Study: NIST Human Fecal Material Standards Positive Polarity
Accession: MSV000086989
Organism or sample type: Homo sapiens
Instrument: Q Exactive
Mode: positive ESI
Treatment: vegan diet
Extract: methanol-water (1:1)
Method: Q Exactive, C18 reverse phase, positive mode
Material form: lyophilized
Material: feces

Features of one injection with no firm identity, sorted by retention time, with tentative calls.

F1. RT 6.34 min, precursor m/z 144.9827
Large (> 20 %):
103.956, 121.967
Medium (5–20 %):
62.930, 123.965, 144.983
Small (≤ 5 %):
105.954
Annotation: Reads as inorganic or metal-containing ion. Estimated probability 0.80.

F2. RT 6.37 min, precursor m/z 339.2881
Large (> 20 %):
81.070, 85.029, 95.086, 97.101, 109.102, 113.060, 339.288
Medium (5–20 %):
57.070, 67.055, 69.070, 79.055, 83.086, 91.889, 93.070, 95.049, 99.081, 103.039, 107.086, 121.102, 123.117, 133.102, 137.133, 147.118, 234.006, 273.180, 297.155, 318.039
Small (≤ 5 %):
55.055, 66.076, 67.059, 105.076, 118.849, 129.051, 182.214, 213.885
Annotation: Fragments with one fitting formula: 137.133 C10H17+, 133.102 C10H13+, 123.117 C9H15+, 121.102 C9H13+, 113.060 C6H9O2+, 109.102 C8H13+, 107.086 C8H11+, 103.039 C4H7O3+, 99.081 C6H11O+, 97.101 C7H13+, 95.086 C7H11+, 95.049 C6H7O+, 93.070 C7H9+, 85.029 C4H5O2+, 83.086 C6H11+, 81.070 C6H9+, 79.055 C6H7+, 69.070 C5H9+, 67.055 C5H7+, 57.070 C4H9+, 55.055 C4H7+. Formula: undetermined. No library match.

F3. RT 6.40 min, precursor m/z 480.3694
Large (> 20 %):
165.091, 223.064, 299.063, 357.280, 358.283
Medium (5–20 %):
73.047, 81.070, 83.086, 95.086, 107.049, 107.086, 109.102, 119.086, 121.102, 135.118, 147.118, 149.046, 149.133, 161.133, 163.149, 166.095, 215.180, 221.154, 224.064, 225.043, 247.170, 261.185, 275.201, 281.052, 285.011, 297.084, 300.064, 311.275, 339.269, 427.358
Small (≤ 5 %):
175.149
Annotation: Tentative composition C28H50NO5+. Some main peaks are unassigned, so the spectrum may be mixed.

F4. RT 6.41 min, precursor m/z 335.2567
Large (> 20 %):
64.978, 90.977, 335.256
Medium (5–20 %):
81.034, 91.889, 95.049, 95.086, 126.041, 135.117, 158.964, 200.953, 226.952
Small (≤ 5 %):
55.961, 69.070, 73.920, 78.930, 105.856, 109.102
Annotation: Tentative composition C19H36NaO3+. Some main peaks are unassigned, so the spectrum may be mixed.

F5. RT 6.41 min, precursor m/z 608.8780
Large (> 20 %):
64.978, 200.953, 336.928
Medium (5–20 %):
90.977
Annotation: Reads as inorganic or metal-containing ion. Estimated probability 0.80.

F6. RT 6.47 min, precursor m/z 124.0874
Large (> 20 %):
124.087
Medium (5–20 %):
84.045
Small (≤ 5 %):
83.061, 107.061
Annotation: Ion formula C6H10N3+; adduct and structure open.

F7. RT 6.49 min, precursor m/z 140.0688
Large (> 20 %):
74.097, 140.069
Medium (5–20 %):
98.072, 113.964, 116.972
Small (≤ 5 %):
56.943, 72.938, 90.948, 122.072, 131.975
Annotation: Fragments with one fitting formula: 98.072 C4H8N3+. Formula: undetermined. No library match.

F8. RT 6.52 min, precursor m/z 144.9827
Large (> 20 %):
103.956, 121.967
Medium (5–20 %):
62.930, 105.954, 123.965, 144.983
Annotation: Reads as inorganic or metal-containing ion. Estimated probability 0.80.

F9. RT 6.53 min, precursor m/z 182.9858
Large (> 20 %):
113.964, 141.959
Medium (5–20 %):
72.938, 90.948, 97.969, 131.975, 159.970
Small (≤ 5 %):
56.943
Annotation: Reads as inorganic or metal-containing ion. Estimated probability 0.80.

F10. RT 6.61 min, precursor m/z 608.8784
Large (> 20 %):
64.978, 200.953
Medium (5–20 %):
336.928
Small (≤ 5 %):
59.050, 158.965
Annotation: Reads as inorganic or metal-containing ion. Estimated probability 0.80.

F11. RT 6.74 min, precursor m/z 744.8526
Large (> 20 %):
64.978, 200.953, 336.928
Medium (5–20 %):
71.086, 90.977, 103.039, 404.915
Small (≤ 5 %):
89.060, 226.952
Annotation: Fragments with one fitting formula: 103.039 C4H7O3+, 71.086 C5H11+. Formula: undetermined. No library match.

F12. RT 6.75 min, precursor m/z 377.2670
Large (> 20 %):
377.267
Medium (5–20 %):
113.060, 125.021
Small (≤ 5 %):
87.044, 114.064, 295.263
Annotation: [M+Na]+ of C21H38O4; a weak lead is Persenone B, CCCCCCCCCCCCCC=CC(=O)CC(O)COC(C)=O or something close to it. Estimated probability 0.55.
Possible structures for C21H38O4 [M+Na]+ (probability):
- Persenone B, CCCCCCCCCCCCCC=CC(=O)CC(O)COC(C)=O, p=55%
- other, p=45%
Annotated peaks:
- 87.044 C4H7O2+
- 113.060 C6H9O2+
- 125.021 C4H6NaO3+
- 295.263 C19H35O2+ (loss of C2H3NaO2)
- 377.267 C21H38NaO4+ (precursor)

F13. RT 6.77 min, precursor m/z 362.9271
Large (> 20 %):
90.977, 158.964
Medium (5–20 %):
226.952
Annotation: Probably not a sample metabolite as such: salt cluster ion, C5H5O10Na6+. Estimated probability 0.94.

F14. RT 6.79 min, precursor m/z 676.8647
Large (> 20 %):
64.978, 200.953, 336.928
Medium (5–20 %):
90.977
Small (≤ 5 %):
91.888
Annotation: Reads as inorganic or metal-containing ion. Estimated probability 0.80.

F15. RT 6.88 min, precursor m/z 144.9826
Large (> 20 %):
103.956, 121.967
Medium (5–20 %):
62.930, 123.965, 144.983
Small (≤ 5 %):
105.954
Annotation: Reads as inorganic or metal-containing ion. Estimated probability 0.80.
